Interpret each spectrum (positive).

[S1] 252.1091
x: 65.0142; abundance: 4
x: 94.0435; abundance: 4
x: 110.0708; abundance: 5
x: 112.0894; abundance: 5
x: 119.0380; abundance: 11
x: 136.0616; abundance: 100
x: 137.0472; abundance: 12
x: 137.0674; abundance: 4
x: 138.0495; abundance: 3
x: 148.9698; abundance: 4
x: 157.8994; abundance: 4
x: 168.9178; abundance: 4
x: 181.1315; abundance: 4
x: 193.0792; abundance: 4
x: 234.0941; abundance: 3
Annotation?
Tentatively Deoxyadenosine, Nc1ncnc2c1ncn2C1CC(O)C(CO)O1 (C10H13N5O3, [M+H]+). This scan alone may not settle the call. It comes off at 0.8 min.
Ranked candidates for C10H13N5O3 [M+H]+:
- Deoxyadenosine, Nc1ncnc2c1ncn2C1CC(O)C(CO)O1: 50%
- cordycepin, Nc1ncnc2c1ncn2C1OC(CO)CC1O: 9%
- 5'-deoxyadenosine, CC1OC(n2cnc3c(N)ncnc32)C(O)C1O: 6%
- none of these: 35%
Peaks:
- 110.0708 C5H8N3+ (loss of C5H6N2O3)
- 136.0616 C5H6N5+ (loss of C5H8O3)
- 137.0472 C7H7NO2+•

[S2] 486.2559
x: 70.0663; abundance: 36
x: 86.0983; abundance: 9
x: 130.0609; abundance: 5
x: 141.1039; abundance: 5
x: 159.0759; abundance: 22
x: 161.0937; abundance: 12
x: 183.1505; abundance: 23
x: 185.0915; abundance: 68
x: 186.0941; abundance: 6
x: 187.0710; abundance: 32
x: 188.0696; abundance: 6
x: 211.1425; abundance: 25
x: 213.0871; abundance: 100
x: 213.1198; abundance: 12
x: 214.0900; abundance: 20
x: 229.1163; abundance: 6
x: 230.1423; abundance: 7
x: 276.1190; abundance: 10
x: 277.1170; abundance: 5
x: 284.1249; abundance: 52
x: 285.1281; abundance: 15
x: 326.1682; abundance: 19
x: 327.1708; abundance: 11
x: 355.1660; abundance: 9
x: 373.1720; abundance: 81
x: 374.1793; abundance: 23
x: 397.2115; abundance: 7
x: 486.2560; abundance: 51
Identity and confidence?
C21H36N5O8+; most likely C21H35N5O8 as [M+H]+. No structure assigned. Class: Polypeptides. It comes off at 2.1 min.
Peaks:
- 130.0609 C4H8N3O2+
- 159.0759 C6H11N2O3+
- 161.0937 C9H11N3+•
- 185.0915 C8H13N2O3+
- 187.0710 C7H11N2O4+
- 211.1425 C9H17N5O+•
- 213.0871 C9H13N2O4+
- 213.1198 C5H17N4O5+
- 276.1190 C10H18N3O6+
- 284.1249 C12H18N3O5+
- 327.1708 C19H23N2O3+ (loss of C2H13N3O5)
- 355.1660 C20H23N2O4+ (loss of CH13N3O4)
- 373.1720 C15H25N4O7+ (loss of C6H11NO)
- 486.2560 C21H36N5O8+ precursor

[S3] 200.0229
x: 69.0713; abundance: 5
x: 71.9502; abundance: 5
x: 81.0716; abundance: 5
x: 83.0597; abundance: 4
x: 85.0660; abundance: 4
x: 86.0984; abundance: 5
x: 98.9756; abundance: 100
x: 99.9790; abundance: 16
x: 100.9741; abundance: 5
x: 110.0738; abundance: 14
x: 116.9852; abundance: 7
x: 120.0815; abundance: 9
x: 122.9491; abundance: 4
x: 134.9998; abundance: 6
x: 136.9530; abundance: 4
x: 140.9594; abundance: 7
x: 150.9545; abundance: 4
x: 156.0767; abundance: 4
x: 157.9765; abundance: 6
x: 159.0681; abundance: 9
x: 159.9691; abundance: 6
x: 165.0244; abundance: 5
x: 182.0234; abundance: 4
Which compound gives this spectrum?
Reads as inorganic or metal-containing ion. This scan alone may not settle the call. It comes off at 1.9 min.

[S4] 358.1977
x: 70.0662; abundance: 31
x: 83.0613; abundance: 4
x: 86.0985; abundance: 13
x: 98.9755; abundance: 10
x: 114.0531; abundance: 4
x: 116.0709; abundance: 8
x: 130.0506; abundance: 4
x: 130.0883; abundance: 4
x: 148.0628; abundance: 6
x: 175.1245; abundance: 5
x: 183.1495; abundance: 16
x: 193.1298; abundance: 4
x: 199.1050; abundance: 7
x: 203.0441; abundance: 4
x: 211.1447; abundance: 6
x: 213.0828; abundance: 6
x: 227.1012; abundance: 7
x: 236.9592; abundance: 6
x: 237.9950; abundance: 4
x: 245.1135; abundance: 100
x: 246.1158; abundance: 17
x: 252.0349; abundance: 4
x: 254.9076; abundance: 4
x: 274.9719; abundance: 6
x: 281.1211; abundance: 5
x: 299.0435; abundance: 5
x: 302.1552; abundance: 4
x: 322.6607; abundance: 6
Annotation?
Tentative composition C16H28N3O6+. It comes off at 1.9 min.
Ranked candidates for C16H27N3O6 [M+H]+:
- Ile-Pro-Glu, CCC(C)C(N)C(=O)N1CCCC1C(=O)NC(CCC(=O)O)C(=O)O: 9%
- Leu-Pro-Glu, CC(C)CC(N)C(=O)N1CCCC1C(=O)NC(CCC(=O)O)C(=O)O: 6%
- CCC(C)C(N)C(=O)N1CCCC1C(=O)NC(C(=O)O)C(C)C(=O)O (in silico): 4%
- CCC(C)C(N)C(=O)N1CCCC1C(=O)NC(CC(=O)OC)C(=O)O (in silico): 3%
- none of these: 78%
Peaks:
- 83.0613 C4H7N2+
- 116.0709 C5H10NO2+
- 130.0506 C5H8NO3+
- 183.1495 C10H19N2O+ (loss of C6H9NO5)
- 211.1447 C11H19N2O2+ (loss of C5H9NO4)
- 245.1135 C10H17N2O5+ (loss of C6H11NO)

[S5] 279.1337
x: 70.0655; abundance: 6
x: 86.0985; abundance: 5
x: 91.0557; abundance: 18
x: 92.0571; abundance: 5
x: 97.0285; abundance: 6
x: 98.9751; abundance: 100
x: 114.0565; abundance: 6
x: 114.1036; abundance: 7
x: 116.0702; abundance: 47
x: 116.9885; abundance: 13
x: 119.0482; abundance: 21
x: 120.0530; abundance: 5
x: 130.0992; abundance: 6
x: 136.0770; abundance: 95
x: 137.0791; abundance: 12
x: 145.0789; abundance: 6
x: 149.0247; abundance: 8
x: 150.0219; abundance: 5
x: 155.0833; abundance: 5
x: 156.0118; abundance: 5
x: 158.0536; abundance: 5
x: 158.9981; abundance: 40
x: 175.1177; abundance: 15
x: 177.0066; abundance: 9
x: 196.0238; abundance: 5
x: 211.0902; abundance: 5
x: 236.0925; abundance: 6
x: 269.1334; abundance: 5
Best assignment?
Tentative composition C14H19N2O4+. This scan alone may not settle the call. It comes off at 1.2 min.

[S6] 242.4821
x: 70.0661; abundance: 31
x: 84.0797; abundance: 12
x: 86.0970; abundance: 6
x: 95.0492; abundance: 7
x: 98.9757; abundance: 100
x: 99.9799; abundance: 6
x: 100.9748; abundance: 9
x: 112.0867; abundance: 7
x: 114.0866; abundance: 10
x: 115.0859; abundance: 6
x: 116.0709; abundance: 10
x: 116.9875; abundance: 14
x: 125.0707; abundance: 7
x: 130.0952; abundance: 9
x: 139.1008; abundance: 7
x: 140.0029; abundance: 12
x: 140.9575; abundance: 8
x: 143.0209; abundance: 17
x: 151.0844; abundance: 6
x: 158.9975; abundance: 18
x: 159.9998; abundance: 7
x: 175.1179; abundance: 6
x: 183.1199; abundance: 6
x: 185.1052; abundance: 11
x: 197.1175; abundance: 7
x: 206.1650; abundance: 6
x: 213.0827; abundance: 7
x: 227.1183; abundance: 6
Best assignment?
No confident formula. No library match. It comes off at 2.1 min.

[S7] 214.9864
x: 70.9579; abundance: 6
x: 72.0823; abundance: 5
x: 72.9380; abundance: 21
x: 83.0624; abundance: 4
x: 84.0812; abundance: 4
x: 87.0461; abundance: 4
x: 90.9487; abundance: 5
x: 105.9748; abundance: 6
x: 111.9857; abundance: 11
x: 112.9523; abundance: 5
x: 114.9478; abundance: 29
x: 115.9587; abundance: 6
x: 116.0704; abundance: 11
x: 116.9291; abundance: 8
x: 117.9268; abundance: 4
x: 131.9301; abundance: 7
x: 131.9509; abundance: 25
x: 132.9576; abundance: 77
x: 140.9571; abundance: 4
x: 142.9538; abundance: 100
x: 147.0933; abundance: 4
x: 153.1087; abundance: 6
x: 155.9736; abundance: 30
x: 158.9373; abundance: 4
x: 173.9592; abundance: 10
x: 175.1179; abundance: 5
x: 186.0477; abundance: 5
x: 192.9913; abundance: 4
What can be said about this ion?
Reads as inorganic or metal-containing ion. It comes off at 0.5 min.

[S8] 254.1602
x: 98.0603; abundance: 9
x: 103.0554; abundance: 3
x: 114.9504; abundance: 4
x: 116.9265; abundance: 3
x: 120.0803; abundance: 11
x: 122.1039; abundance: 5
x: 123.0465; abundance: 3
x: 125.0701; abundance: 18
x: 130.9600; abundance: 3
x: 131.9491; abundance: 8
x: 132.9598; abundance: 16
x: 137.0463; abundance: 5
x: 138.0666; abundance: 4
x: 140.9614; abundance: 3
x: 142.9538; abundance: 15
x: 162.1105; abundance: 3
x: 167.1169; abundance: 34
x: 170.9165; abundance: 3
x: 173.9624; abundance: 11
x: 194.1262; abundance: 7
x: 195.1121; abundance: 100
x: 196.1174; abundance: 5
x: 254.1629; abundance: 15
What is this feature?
Tentative composition C11H20N5O2+. It comes off at 0.5 min.
Ranked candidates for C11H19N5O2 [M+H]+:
- Verpacamide A, NC(N)=NCCCC1NC(=O)C2CCCN2C1=O: 39%
- none of these: 61%
Peaks:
- 98.0603 C5H8NO+ (loss of C6H12N4O)
- 120.0803 C8H10N+ (loss of C3H10N4O2)
- 125.0701 C6H9N2O+ (loss of C5H11N3O)
- 137.0463 C5H5N4O+ (loss of C6H15NO)
- 167.1169 C9H15N2O+ (loss of C2H5N3O)
- 195.1121 C10H15N2O2+ (loss of CH5N3)
- 254.1629 C11H20N5O2+ precursor

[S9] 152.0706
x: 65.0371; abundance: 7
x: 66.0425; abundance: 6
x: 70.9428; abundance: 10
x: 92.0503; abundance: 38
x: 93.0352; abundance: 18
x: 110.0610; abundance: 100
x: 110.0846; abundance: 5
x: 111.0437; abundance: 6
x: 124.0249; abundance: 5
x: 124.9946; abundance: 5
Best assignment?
The ion is C8H10NO2+. This scan alone may not settle the call. It comes off at 2.1 min.

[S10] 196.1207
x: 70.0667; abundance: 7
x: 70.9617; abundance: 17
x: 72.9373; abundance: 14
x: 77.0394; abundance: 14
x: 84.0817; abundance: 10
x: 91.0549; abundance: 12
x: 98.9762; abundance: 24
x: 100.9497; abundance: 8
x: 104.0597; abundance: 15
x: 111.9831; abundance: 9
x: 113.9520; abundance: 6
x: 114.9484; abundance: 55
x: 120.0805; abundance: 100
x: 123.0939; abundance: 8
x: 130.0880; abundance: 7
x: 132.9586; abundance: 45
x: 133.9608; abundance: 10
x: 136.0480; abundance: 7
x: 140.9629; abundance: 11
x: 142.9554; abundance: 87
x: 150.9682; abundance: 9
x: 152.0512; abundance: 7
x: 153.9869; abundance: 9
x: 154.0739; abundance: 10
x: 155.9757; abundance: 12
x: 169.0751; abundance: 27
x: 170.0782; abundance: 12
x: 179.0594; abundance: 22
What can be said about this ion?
Precursor loses C3H6 to 154.0739. Fragments with one fitting formula: 120.0805 C8H10N+. Often a marker: 120.0805 (phenylalanine immonium); isomers are possible. No confident formula. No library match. It comes off at 1.9 min.

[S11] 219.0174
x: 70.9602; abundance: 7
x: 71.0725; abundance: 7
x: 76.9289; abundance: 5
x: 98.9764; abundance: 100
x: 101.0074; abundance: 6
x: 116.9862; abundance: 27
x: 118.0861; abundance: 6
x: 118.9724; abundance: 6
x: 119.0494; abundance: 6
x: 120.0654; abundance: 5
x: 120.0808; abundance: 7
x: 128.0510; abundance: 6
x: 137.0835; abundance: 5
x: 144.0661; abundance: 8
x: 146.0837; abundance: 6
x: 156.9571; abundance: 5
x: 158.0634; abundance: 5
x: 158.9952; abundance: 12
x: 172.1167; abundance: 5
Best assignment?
Reads as inorganic or metal-containing ion. It comes off at 0.7 min.

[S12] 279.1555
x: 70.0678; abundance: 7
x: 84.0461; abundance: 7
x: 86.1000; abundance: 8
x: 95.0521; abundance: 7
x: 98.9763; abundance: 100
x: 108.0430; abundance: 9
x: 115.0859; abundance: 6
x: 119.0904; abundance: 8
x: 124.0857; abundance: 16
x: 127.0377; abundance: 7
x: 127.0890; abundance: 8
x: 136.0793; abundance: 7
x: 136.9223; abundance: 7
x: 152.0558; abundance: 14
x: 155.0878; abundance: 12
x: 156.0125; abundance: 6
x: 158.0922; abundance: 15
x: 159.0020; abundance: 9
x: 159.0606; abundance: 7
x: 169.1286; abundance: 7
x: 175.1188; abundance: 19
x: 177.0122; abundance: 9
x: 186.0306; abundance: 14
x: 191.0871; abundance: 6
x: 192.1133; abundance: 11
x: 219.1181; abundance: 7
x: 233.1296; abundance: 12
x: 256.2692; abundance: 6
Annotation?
Tentative composition C14H24NaO4+. This spectrum alone may not be enough to confirm it. Some main peaks are unassigned, so the spectrum may be mixed. It comes off at 1.8 min.

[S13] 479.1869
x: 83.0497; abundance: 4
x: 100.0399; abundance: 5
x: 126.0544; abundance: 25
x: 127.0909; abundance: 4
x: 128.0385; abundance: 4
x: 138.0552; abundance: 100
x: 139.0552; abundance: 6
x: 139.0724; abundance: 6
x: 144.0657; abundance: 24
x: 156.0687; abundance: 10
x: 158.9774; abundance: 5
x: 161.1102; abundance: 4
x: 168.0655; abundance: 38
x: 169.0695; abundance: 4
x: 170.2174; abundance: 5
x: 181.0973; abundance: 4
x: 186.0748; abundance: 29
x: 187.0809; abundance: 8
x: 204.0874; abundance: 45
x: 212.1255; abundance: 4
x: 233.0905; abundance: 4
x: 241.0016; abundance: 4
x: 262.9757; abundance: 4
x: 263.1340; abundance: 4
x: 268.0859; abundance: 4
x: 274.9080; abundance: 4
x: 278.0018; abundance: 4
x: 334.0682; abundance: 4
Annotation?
Likely (NAG)(NAM)-None, CC(=O)NC1C(OC2C(CO)OC(O)C(NC(C)=O)C2OC(C)C(=O)O)OC(CO)C(O)C1O or a close isomer (C19H32N2O13, [M+H-H2O]+). Class: Organooxygen compounds. It comes off at 0.8 min.
Ranked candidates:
- (NAG)(NAM)-None, CC(=O)NC1C(OC2C(CO)OC(O)C(NC(C)=O)C2OC(C)C(=O)O)OC(CO)C(O)C1O as [M+H-H2O]+: 46%
- (NAG)(anNAM)-None, CC(=O)NC1C(OC2C3COC(O3)C(NC(C)=O)C2OC(C)C(=O)O)OC(CO)C(O)C1O as [M+H]+: 7%
- beta-MurNAc-(1->4)-GlcpNAc, CC(=O)NC1C(O)OC(CO)C(OC2OC(CO)C(O)C(OC(C)C(=O)O)C2NC(C)=O)C1O as [M+H-H2O]+: 7%
- CC(=O)NC1C(OC(=O)C(C)OC2C(O)C(CO)OC(O)C2NC(C)=O)OC(CO)C(O)C1O as [M+H-H2O]+: 3%
- none of these: 37%
Peaks:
- 83.0497 C5H7O+
- 100.0399 C4H6NO2+
- 126.0544 C6H8NO2+
- 138.0552 C7H8NO2+
- 144.0657 C6H10NO3+
- 158.9774 CH3O9+
- 168.0655 C8H10NO3+
- 204.0874 C8H14NO5+

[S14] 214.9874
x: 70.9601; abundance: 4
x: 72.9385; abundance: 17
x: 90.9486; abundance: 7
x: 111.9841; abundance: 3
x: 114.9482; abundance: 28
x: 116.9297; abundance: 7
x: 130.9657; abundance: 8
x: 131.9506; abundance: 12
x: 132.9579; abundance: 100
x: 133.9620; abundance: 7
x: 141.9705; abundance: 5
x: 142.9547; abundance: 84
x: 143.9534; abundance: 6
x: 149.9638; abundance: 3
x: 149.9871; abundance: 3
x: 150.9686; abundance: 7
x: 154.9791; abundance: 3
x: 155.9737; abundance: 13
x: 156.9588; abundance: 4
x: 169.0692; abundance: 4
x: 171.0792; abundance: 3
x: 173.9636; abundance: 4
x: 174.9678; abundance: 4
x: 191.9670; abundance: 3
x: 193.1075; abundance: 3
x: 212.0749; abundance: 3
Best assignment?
Reads as inorganic or metal-containing ion. It comes off at 1.7 min.

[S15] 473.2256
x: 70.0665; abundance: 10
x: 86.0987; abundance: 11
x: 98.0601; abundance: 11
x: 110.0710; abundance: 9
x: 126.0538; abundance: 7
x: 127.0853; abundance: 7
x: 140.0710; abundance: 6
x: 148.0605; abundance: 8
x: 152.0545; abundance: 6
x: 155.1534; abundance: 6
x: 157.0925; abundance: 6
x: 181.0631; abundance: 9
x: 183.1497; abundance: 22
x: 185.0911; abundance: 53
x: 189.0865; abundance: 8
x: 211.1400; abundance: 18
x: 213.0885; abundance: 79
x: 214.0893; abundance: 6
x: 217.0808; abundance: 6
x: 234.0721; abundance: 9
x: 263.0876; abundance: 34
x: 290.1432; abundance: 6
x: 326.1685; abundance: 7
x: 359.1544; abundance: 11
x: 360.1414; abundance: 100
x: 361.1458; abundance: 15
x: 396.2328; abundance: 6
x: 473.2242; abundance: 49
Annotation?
C20H33N4O9+; most likely C20H32N4O9 as [M+H]+. No structure assigned. It comes off at 2.0 min.
Ranked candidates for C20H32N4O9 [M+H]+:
- CCC(C)C(N)C(=O)N1CCCC1C(=O)NC(CC(=O)O)C(=O)NC(CCC(=O)O)C(=O)O (in silico): 11%
- CC(C)CC(N)C(=O)N1CCCC1C(=O)NC(CC(=O)O)C(=O)NC(CCC(=O)O)C(=O)O (in silico): 6%
- none of these: 83%
Peaks:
- 98.0601 C5H8NO+
- 110.0710 C5H8N3+
- 140.0710 C7H10NO2+
- 148.0605 C5H10NO4+
- 152.0545 C4H10NO5+
- 155.1534 C9H19N2+
- 183.1497 C10H19N2O+
- 185.0911 C8H13N2O3+
- 189.0865 C7H13N2O4+
- 211.1400 C6H19N4O4+
- 217.0808 C8H13N2O5+
- 234.0721 C7H12N3O6+
- 263.0876 C9H15N2O7+
- 359.1544 C14H23N4O7+ (loss of C6H10O2)
- 473.2242 C20H33N4O9+ precursor

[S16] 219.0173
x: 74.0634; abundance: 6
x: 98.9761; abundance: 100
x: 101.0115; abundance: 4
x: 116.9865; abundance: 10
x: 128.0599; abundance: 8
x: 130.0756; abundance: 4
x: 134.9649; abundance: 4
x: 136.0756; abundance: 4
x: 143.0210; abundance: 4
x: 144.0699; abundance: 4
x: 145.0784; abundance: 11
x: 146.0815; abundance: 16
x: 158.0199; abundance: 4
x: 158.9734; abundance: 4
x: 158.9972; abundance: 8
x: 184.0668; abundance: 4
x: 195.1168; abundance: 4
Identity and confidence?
Reads as inorganic or metal-containing ion. It comes off at 1.3 min.

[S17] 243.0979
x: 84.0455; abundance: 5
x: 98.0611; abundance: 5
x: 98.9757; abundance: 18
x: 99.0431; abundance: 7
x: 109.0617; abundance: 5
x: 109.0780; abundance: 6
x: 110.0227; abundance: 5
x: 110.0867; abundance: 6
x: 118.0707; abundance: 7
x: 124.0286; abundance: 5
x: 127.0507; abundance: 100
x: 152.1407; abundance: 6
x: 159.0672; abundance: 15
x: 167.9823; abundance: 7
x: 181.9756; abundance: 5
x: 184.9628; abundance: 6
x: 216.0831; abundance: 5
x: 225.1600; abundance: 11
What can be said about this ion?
C10H15N2O5+; most likely C10H14N2O5 as [M+H]+. No structure assigned. It comes off at 0.9 min.
Peaks:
- 99.0431 C5H7O2+ (loss of C5H8N2O3)
- 109.0617 C2H9N2O3+ (loss of C8H6O2)
- 110.0227 C5H4NO2+ (loss of C5H11NO3)
- 127.0507 C5H7N2O2+ (loss of C5H8O3)

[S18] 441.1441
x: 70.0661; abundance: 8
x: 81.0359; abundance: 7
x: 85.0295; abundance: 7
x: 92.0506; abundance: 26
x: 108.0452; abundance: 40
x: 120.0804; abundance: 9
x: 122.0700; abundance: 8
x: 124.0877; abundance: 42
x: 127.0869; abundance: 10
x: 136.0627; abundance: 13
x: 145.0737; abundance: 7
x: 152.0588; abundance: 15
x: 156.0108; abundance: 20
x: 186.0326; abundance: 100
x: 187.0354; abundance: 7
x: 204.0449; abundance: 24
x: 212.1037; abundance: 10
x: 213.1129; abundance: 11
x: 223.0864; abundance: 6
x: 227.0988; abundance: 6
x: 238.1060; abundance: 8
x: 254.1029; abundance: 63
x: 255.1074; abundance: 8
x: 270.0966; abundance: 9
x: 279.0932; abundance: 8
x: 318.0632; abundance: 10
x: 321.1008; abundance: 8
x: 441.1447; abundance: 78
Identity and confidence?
Likely Cc1cc(C)nc(NS(=O)(=O)c2ccc(NC3OC(CO)C(O)C(O)C3O)cc2)n1 (C18H24N4O7S, [M+H]+). Class: Benzene and substituted derivatives. It comes off at 2.2 min.
Ranked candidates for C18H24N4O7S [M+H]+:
- Cc1cc(C)nc(NS(=O)(=O)c2ccc(NC3OC(CO)C(O)C(O)C3O)cc2)n1: 74%
- none of these: 26%
Peaks:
- 70.0661 C4H8N+
- 108.0452 C6H6NO+
- 120.0804 C8H10N+
- 124.0877 C6H10N3+ (piece *Nc1nc(C)cc(C)n1)
- 127.0869 C6H11N2O+
- 136.0627 C7H8N2O+•
- 152.0588 C7H8N2O2+•
- 156.0108 C6H6NO2S+
- 186.0326 C6H8N3O2S+ (piece *S(=O)(=O)Nc1nc(C)cc(C)n1)
- 212.1037 C9H14N3O3+
- 227.0988 C5H15N4O6+
- 254.1029 C12H16NO5+ (piece *c1ccc(NC2OC(CO)C(O)C(O)C2O)cc1)
- 270.0966 C12H16NO6+ (loss of C6H9N3OS)
- 279.0932 C8H15N4O7+ (loss of C10H10S)
- 318.0632 C12H16NO7S+ (piece *S(=O)(=O)c1ccc(NC2OC(CO)C(O)C(O)C2O)cc1)
- 441.1447 C18H25N4O7S+ precursor

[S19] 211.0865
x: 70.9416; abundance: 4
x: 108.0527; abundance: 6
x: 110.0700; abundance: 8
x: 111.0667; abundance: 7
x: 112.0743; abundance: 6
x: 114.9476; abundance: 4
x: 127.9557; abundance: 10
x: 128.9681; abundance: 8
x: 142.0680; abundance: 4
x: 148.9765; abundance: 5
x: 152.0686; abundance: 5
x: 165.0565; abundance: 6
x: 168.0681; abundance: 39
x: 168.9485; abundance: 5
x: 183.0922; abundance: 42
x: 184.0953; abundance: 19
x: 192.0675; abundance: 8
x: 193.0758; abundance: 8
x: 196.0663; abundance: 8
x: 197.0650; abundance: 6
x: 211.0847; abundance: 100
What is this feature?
Precursor loses H2O to 193.0758, CO to 183.0922. No confident formula. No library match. It comes off at 1.0 min.

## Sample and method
Organism: Pseudomonas aeruginosa
Instrument: impact
Run details: medium: Romling artificial sputum medium; setting: static 24-well plate, 37 C; time: 72 h; strain: PAO1; porcine gastric mucin % w/v: 0.5
Data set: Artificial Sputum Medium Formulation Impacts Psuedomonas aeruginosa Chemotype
Keywords: artificial sputum medium, ASM, Biofilm
